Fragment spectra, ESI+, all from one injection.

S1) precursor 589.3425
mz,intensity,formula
81.033,7,C5H5O+
87.045,25,C4H7O2+
89.060,100,C4H9O2+
90.062,15,
95.050,8,C6H7O+
99.045,9,C5H7O2+
111.040,12,
131.070,8,C6H11O3+
133.086,73,C6H13O3+
151.095,8,
155.070,11,C8H11O3+
163.029,10,
177.112,21,C8H17O4+
184.104,7,
195.126,16,
239.146,10,
243.123,16,C12H19O5+
287.149,12,C14H23O6+
419.226,7,
586.303,26,
586.809,16,
587.822,7,
What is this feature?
Tentative composition C26H53O14+. This scan alone may not settle the call. (p = 0.68). Eluted at 2.7 min.

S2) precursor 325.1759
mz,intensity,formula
80.057,2,
83.080,2,
106.073,2,
108.079,3,
122.055,2,
126.091,10,C7H12NO+
133.088,2,
136.075,76,C8H10NO+
137.083,5,
138.090,3,
164.069,100,C9H10NO2+
165.074,17,
182.081,78,C9H12NO3+
183.083,10,
195.137,2,
221.140,2,
Best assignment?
C16H25N2O5+; most likely C16H24N2O5 as [M+H]+. No structure assigned. This scan alone may not settle the call. (p = 0.73). Eluted at 2.6 min.

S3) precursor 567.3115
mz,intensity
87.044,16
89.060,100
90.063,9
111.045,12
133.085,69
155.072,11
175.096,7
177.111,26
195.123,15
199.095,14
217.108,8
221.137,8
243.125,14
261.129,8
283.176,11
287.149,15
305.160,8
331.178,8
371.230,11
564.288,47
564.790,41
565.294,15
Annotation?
Small ions: 111.045 C6H7O2+, 89.060 C4H9O2+, 87.044 C4H7O2+. Possible markers: 89.060 (polyethylene glycol unit). No confident formula. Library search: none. Eluted at 2.7 min.
